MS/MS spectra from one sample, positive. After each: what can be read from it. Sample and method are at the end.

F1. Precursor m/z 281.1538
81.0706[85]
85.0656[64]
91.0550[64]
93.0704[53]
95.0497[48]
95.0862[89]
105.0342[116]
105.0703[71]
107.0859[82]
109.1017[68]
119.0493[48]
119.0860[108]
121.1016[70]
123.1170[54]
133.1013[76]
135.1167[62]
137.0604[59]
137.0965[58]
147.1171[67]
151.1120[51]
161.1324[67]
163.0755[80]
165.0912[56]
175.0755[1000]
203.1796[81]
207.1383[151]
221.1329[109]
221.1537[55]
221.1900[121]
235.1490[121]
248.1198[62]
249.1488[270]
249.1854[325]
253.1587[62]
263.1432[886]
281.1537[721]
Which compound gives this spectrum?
Likely formula C19H20O2 ([M+H]+, ion C19H21O2+). Estimated probability 0.85. tR 10.3 min.
Fragment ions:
- 281.1537 precursor
- 263.1432 C19H19O+ loss of H2O
- 253.1587 C18H21O+ loss of CO
- 235.1490 C18H19+ loss of CH2O2
- 221.1329 C17H17+ loss of C2H4O2
- 175.0755 C11H11O2+
- 165.0912 C10H13O2+
- 163.0755 C10H11O2+
- 161.1324 C12H17+
- 151.1120 C10H15O+
- 147.1171 C11H15+
- 137.0965 C9H13O+
- 137.0604 C8H9O2+
- 135.1167 C10H15+
- 133.1013 C10H13+
- 123.1170 C9H15+
- 121.1016 C9H13+
- 119.0860 C9H11+
- 119.0493 C8H7O+
- 109.1017 C8H13+
- 107.0859 C8H11+
- 105.0703 C8H9+
- 105.0342 C7H5O+
- 95.0862 C7H11+
- 95.0497 C6H7O+
- 93.0704 C7H9+
- 91.0550 C7H7+
- 85.0656 C5H9O+
- 81.0706 C6H9+

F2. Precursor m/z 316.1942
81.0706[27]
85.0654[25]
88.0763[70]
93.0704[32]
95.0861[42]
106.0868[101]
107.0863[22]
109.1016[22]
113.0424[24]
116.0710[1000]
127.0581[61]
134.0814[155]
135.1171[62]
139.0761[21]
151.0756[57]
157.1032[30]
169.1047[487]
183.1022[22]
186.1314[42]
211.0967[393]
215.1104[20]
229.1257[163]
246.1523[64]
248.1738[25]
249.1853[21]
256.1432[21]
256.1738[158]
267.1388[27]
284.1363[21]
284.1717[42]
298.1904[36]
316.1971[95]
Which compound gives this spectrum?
Ion formula probably C16H30NO3S+. Estimated probability 0.59. tR 10.3 min.
Fragment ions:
- 316.1971 precursor
- 256.1738 C14H26NOS+ loss of C2H4O2
- 246.1523 C12H24NO2S+ loss of C4H6O
- 229.1257 C12H21O2S+ loss of C4H9NO
- 186.1314 C10H20NS+
- 169.1047 C10H17S+
- 151.0756 C9H11O2+
- 135.1171 C10H15+
- 134.0814 C5H12NO3+
- 127.0581 C7H11S+
- 116.0710 C5H10NO2+
- 106.0868 C4H12NO2+
- 95.0861 C7H11+
- 88.0763 C4H10NO+

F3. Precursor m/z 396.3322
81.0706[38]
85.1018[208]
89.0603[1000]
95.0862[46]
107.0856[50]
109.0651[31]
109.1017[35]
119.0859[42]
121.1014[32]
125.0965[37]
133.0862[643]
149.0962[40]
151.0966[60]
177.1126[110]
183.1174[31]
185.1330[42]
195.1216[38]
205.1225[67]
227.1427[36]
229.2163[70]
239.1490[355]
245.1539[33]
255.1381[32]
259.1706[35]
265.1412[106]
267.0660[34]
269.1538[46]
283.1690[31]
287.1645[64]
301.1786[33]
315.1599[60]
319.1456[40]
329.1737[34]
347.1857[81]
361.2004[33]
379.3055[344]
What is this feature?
Likely formula C20H42O6 ([M+NH4]+, ion C20H46NO6+). Likely class: Organooxygen compounds. Estimated probability 0.89. tR 10.3 min.
Chance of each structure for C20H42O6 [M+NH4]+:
- 2-[2-[2-[2-(2-decoxyethoxy)ethoxy]ethoxy]ethoxy]ethanol, CCCCCCCCCCOCCOCCOCCOCCOCCO: 52%
- CCCCC(C)CCCCOCCOCCOCCOCCOCCO: 6%
- CCCCCCC(C)CCOCCOCCOCCOCCOCCO: 5%
- CC(C)CCCCCCCOCCOCCOCCOCCOCCO: 4%
- CCCCCC(C)CCCOCCOCCOCCOCCOCCO: 4%
- none of these: 29%
Fragment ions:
- 379.3055 C20H43O6+ loss of NH3
- 239.1490 C10H23O6+
- 185.1330 C14H17+
- 177.1126 C8H17O4+
- 151.0966 C6H15O4+
- 149.0962 C10H13O+
- 133.0862 C6H13O3+
- 119.0859 C9H11+
- 107.0856 C8H11+
- 95.0862 C7H11+
- 89.0603 C4H9O2+
- 85.1018 C6H13+

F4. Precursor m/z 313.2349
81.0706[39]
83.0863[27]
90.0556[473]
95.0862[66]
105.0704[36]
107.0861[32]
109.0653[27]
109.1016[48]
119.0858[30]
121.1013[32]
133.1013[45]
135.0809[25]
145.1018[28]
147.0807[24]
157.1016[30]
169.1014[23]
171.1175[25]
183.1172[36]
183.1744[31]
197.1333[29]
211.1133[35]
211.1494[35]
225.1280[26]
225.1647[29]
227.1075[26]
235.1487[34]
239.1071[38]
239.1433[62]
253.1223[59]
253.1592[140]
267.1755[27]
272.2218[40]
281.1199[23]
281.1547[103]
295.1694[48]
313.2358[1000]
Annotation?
The ion is C16H34NaO4+. Another ion of the same compound would help confirm this. tR 10.4 min.

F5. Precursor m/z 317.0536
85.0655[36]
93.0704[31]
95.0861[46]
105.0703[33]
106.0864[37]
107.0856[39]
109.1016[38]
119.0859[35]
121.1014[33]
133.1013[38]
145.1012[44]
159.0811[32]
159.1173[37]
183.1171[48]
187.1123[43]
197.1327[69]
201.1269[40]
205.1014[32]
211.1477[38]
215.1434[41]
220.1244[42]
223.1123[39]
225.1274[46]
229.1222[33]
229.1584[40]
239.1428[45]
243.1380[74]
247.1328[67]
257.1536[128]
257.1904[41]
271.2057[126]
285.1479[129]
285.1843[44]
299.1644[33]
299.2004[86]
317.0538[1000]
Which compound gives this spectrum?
Small ions: 109.1016 C8H13+, 107.0856 C8H11+, 106.0864 C4H12NO2+, 105.0703 C8H9+, 95.0861 C7H11+, 93.0704 C7H9+, 85.0655 C5H9O+. tR 10.3 min.

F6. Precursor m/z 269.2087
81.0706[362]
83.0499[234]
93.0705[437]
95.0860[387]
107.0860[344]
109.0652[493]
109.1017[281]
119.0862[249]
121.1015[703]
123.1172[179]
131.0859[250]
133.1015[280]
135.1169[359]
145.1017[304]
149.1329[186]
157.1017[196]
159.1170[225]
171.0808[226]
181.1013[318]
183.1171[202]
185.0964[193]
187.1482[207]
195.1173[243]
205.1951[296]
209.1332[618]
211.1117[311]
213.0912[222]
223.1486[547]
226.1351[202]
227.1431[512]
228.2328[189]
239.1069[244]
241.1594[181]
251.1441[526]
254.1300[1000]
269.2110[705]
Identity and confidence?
Ion formula probably C14H30NaO3+. Another ion of the same compound would help confirm this. tR 10.4 min.

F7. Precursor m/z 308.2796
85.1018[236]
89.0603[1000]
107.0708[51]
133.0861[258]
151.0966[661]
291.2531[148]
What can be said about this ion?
Tentatively 2-[2-(2-decoxyethoxy)ethoxy]ethanol, CCCCCCCCCCOCCOCCOCCO or a related isomer (C16H34O4, [M+NH4]+). Likely class: Organooxygen compounds. Estimated probability 0.56. tR 10.3 min.
Chance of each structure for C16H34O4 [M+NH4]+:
- 2-[2-(2-decoxyethoxy)ethoxy]ethanol, CCCCCCCCCCOCCOCCOCCO: 56%
- 2-[2-[2-(8-methylnonoxy)ethoxy]ethoxy]ethanol, CC(C)CCCCCCCOCCOCCOCCO: 11%
- none of these: 33%
Fragment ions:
- 291.2531 C16H35O4+ loss of NH3
- 151.0966 C6H15O4+
- 107.0708 C4H11O3+
- 85.1018 C6H13+

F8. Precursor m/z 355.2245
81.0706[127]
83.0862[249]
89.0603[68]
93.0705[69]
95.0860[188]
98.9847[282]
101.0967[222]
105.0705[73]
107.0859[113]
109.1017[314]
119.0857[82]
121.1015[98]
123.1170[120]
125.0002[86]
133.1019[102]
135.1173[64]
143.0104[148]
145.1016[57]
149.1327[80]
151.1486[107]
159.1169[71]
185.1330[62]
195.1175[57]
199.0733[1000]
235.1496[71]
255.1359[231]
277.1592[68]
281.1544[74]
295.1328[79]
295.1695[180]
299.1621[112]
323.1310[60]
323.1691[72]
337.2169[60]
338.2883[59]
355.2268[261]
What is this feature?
Likely formula C16H35O6P ([M+H]+, ion C16H36O6P+). Likely class: Organic phosphoric acids and derivatives. This scan alone may not settle the call. Estimated probability 0.91. tR 10.3 min.
Chance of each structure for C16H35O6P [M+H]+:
- CCCCOCCOP(=O)(OCCCC)OCCOCCCC (in silico): 20%
- none of these: 80%
Fragment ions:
- 355.2268 precursor
- 299.1621 C12H28O6P+ loss of C4H8
- 255.1359 C10H24O5P+
- 199.0733 C6H16O5P+
- 185.1330 C14H17+
- 159.1169 C12H15+
- 151.1486 C11H19+
- 149.1327 C11H17+
- 145.1016 C11H13+
- 143.0104 C2H8O5P+
- 135.1173 C10H15+
- 133.1019 C10H13+
- 125.0002 C2H6O4P+
- 123.1170 C9H15+
- 121.1015 C9H13+
- 119.0857 C9H11+
- 109.1017 C8H13+
- 107.0859 C8H11+
- 105.0705 C8H9+
- 101.0967 C6H13O+
- 98.9847 H4O4P+
- 95.0860 C7H11+
- 93.0705 C7H9+
- 89.0603 C4H9O2+
- 83.0862 C6H11+
- 81.0706 C6H9+

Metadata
Source given for the study: environmental samples
Acquired on: Q Exactive
Preparation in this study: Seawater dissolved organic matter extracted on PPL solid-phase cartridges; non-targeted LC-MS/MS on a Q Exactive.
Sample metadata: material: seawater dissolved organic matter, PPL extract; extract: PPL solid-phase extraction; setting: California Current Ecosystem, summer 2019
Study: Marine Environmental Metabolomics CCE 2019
